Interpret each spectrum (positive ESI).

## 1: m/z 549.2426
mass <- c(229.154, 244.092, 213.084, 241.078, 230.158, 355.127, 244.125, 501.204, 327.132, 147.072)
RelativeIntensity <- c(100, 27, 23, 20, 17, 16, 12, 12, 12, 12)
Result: No confident match or formula. Eluted at 405 s.

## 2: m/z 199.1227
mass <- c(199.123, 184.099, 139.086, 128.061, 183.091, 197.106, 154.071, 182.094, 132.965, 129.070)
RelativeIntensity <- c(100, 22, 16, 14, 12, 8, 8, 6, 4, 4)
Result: Ion formula C13H15N2+; adduct and structure open. A better scan would help confirm this. Eluted at 427 s.

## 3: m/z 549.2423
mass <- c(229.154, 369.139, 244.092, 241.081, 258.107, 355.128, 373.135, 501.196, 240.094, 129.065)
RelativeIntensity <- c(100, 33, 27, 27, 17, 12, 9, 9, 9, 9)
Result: Small ions: 129.065 C5H9N2O2+. Eluted at 411 s.

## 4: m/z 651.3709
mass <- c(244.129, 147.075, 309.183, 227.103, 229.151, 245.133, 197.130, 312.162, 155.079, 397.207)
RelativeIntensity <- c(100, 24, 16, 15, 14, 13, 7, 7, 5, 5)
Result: Ion C31H51N6O9+, likely [M+H]+ of C31H50N6O9; structure open. (p = 0.87). Eluted at 407 s.
Annotated peaks: 147.075 C5H11N2O3+; 227.103 C11H11N6+; 244.129 C10H18N3O4+; 309.183 C21H25O2+; 397.207 C18H29N4O6+

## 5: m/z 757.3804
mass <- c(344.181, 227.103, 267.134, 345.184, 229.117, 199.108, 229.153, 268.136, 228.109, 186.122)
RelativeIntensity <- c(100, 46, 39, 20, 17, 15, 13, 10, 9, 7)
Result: Best ion formula, uncertain: C37H53N6O11+. (p = 0.78). Eluted at 408 s.
Annotated peaks: 186.122 C8H16N3O2+; 227.103 C11H11N6+; 229.117 C10H17N2O4+; 267.134 C14H15N6+

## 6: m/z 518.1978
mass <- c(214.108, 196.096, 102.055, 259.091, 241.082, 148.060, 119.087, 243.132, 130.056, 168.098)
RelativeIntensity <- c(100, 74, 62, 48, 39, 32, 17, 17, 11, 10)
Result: Best ion formula, uncertain: C21H32N3O12+. (p = 0.72). Eluted at 457 s.
Annotated peaks: 102.055 C4H8NO2+; 148.060 C5H10NO4+; 168.098 C4H14N3O4+; 196.096 C10H14NO3+; 241.082 C13H11N3O2+•; 243.132 C11H19N2O4+; 259.091 C10H15N2O6+
Ranked candidates for C21H31N3O12 [M+H]+: 0.05 CCC(C)C(NC(=O)C(=O)CCC(=O)O)C(=O)NC(CCC(=O)O)C(=O)NC(CCC(=O)O)C(=O)O (in silico); 0.05 CC(C)CC(NC(=O)C(=O)CCC(=O)O)C(=O)NC(CCC(=O)O)C(=O)NC(CCC(=O)O)C(=O)O (in silico); 0.90 something else

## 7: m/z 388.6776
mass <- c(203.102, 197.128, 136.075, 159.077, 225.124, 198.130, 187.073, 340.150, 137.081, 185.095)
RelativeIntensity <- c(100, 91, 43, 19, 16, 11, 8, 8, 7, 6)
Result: Small ions: 136.075 C8H10NO+. Eluted at 432 s.

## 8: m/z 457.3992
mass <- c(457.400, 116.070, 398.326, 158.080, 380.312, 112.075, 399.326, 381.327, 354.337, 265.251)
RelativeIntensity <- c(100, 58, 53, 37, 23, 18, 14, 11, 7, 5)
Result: Ion formula C26H53N2O4+; adduct and structure open. A better scan would help confirm this. (p = 0.97). Eluted at 435 s.
Annotated peaks: 112.075 C6H10NO+; 116.070 C5H10NO2+; 158.080 C7H12NO3+; 265.251 C18H33O+; 380.312 C23H42NO3+ (loss of C3H11NO); 398.326 C23H44NO4+ (loss of C3H9N); 457.400 C26H53N2O4+ precursor

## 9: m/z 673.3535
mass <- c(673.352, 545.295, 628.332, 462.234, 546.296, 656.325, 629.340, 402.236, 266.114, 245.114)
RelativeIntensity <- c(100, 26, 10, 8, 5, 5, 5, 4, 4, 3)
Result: Ion C31H50N6NaO9+, likely [M+Na]+ of C31H50N6O9; structure open. (p = 0.75). Eluted at 411 s.
Annotated peaks: 266.114 C15H17NNaO2+; 545.295 C28H41N4O7+; 628.332 C30H47N5NaO8+ (loss of CH3NO); 629.340 C30H48N5NaO8+•; 656.325 C31H47N5NaO9+ (loss of NH3); 673.352 C31H50N6NaO9+ precursor

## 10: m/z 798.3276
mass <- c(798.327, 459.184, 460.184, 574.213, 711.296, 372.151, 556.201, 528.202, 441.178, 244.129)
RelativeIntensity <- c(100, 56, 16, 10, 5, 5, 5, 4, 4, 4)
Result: Ion C35H49N7NaO13+, likely [M+Na]+ of C35H49N7O13; structure open. Another ion of the same compound would help confirm this. (p = 0.82). Eluted at 429 s.

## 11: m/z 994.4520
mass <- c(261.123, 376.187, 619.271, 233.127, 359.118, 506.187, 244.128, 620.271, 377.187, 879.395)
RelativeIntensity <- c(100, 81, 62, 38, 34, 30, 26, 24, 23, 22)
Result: Best ion formula, uncertain: C47H64N9O15+. (p = 0.61). Eluted at 380 s.
Annotated peaks: 233.127 C13H17N2O2+; 244.128 C10H18N3O4+; 261.123 C14H17N2O3+

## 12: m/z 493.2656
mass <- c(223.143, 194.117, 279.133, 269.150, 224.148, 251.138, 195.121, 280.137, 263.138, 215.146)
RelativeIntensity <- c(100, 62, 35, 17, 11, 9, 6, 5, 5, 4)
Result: Ion C24H37N4O7+, likely [M+H]+ of C24H36N4O7; structure open. (p = 0.81). Eluted at 435 s.
Annotated peaks: 194.117 C11H16NO2+; 223.143 C12H19N2O2+; 251.138 C13H19N2O3+; 263.138 C14H19N2O3+; 279.133 C14H19N2O4+

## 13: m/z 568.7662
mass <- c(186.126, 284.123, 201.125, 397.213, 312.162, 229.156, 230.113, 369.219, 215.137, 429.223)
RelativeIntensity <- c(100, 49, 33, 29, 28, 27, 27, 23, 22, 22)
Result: No confident match or formula. Eluted at 391 s.

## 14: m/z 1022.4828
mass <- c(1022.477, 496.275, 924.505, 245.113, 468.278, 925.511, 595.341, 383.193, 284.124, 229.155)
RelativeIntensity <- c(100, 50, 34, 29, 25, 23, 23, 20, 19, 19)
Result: Losses from the precursor: H3PO4 to 924.505. Eluted at 421 s.

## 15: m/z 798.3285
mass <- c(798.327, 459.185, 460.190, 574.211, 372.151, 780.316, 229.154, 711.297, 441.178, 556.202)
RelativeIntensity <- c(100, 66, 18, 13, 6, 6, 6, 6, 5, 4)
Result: Ion C35H49N7NaO13+, likely [M+Na]+ of C35H49N7O13; structure open. Another ion of the same compound would help confirm this. (p = 0.85). Eluted at 430 s.
Annotated peaks: 711.297 C34H43N6O11+ (loss of CH6NNaO2); 780.316 C35H47N7NaO12+ (loss of H2O); 798.327 C35H49N7NaO13+ precursor

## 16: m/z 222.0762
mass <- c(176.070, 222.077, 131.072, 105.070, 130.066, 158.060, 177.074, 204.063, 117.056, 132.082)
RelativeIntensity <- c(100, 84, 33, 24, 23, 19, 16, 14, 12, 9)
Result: Candidate ion formulas, none certain: C11H12NO4+ 0.91. Top candidate: [M+H]+ of C11H11NO4. Under C11H12NO4+: assigned ions: 176.070 C10H10NO2+, 158.060 C10H8NO+, 105.070 C8H9+. Losses from the precursor: CH2O2 to 176.070, CH2O2 + H2O to 158.060. Eluted at 461 s.

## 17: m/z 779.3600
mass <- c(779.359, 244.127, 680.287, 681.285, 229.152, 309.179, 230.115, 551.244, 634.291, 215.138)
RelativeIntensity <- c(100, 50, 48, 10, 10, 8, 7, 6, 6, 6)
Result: Best ion formula, uncertain: C37H52N6NaO11+. Another ion of the same compound would help confirm this. (p = 0.55). Eluted at 413 s.
Annotated peaks: 215.138 C10H19N2O3+; 244.127 C10H18N3O4+; 634.291 C29H45N3NaO11+; 779.359 C37H52N6NaO11+ precursor

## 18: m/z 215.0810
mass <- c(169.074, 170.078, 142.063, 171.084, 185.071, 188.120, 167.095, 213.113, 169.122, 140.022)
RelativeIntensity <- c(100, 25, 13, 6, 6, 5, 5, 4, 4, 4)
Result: Ion formula C12H11N2O2+; adduct and structure open. A better scan would help confirm this. Eluted at 485 s.

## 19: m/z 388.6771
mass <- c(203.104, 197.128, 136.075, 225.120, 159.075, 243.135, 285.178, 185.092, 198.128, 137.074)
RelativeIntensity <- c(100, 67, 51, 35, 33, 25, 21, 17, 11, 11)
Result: Small ions: 159.075 C6H11N2O3+, 136.075 C8H10NO+. Eluted at 424 s.

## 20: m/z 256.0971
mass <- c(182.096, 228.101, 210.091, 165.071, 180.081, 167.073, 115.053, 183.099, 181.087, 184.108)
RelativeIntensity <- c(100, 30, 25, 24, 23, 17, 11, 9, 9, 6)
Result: Tentatively O=Cc1ccc2n1C(Cc1ccccc1)C(=O)OC2 (C15H13NO3, [M+H]+). (p = 0.61). Eluted at 414 s.
Annotated peaks: 115.053 C9H7+; 167.073 C12H9N+•; 180.081 C13H10N+ (loss of C2H4O3); 182.096 C13H12N+ (loss of C2H2O3); 228.101 C14H14NO2+ (loss of CO)
Ranked candidates for C15H13NO3 [M+H]+: 0.61 O=Cc1ccc2n1C(Cc1ccccc1)C(=O)OC2; 0.04 O=C(O)Cc1cc2c([nH]1)C(=O)c1ccccc1CC2; 0.35 something else

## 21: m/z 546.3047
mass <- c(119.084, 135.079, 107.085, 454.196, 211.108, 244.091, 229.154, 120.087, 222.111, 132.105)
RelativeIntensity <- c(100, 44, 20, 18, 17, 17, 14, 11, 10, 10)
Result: Small ions: 107.085 C8H11+. Eluted at 458 s.

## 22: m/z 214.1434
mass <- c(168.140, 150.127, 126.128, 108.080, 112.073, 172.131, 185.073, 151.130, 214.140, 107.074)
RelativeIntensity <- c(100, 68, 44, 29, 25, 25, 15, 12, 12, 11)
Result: Best ion formula, uncertain: C11H20NO3+. The call may need more than this one scan. Eluted at 433 s.

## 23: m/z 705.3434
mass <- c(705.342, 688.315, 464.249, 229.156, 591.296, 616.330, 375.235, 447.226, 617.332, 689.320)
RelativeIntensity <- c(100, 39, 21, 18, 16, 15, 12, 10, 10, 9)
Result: Losses from the precursor: NH3 to 688.315. Eluted at 418 s.

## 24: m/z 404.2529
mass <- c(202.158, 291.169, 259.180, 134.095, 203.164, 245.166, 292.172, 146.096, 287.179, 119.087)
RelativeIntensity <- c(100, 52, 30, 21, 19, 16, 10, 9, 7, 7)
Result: Candidate ion formulas, none certain: C18H40NNaO5P+ 0.13. Small ions: 146.096 C10H12N+. Eluted at 426 s.

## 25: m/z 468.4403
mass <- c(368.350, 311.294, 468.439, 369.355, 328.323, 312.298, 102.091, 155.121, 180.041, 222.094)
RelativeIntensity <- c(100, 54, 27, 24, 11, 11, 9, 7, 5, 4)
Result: Ion formula C29H58NO3+; adduct and structure open. A better scan would help confirm this. (p = 0.92). Eluted at 492 s.
Annotated peaks: 102.091 C5H12NO+; 311.294 C20H39O2+; 368.350 C23H46NO2+; 468.439 C29H58NO3+ precursor

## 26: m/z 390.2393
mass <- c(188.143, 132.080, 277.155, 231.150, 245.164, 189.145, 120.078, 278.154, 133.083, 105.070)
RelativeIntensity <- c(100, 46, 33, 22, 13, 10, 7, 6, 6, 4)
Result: Best ion formula, uncertain: C21H32N3O4+. (p = 0.78). Eluted at 415 s.
Annotated peaks: 132.080 C9H10N+; 188.143 C13H18N+; 245.164 C15H21N2O+; 277.155 C15H21N2O3+

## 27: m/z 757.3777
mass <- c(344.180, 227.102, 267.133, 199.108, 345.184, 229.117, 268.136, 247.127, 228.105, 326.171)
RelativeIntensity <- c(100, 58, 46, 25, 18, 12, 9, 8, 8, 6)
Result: Best ion formula, uncertain: C37H53N6O11+. (p = 0.78). Eluted at 410 s.
Annotated peaks: 199.108 C9H15N2O3+; 227.102 C10H15N2O4+; 229.117 C10H17N2O4+; 247.127 C10H19N2O5+; 344.180 C15H26N3O6+

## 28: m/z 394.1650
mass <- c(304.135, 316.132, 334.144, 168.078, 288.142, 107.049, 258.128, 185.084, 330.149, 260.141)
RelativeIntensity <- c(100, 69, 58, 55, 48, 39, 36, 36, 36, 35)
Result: Best ion formula, uncertain: C23H24NO5+. (p = 0.79). Eluted at 475 s.
Annotated peaks: 107.049 C7H7O+; 168.078 C9H12O3+•; 258.128 C19H16N+; 260.141 C19H18N+; 316.132 C21H18NO2+ (loss of C2H6O3); 330.149 C22H20NO2+ (loss of CH2O2 + H2O)

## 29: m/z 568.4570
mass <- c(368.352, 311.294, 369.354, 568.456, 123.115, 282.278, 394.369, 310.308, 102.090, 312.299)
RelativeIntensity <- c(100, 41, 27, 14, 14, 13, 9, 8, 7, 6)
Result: Ion C33H62NO6+, likely [M+H]+ of C33H61NO6; structure open. (p = 0.81). Eluted at 505 s.
Annotated peaks: 102.090 C5H12NO+; 282.278 C18H36NO+; 310.308 C20H40NO+; 311.294 C20H39O2+; 368.352 C23H46NO2+; 568.456 C33H62NO6+ precursor
Ranked candidates for C33H61NO6 [M+H]+: 0.21 CCCCCCCCCCCCCCCCCC(=O)OCCN1C(C)(C)CC(OC(=O)CCC(=O)O)CC1(C)C (in silico); 0.79 something else

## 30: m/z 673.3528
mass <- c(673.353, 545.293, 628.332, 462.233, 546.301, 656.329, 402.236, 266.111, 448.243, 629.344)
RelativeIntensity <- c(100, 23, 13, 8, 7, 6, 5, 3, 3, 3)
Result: Ion C31H50N6NaO9+, likely [M+Na]+ of C31H50N6O9; structure open. (p = 0.77). Eluted at 412 s.

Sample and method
Source: Cutibacterium acnes
Mass spectrometer: maXis
Preparation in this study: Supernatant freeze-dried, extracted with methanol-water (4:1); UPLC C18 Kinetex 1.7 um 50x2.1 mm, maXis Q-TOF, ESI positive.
Sample: extract: methanol-water (4:1); time: day 7; material: culture supernatant; treatment: monoculture; strain: KPA171202; medium: BHI broth, anaerobic
Dataset: C.acnes and S.aureus BHI coculture
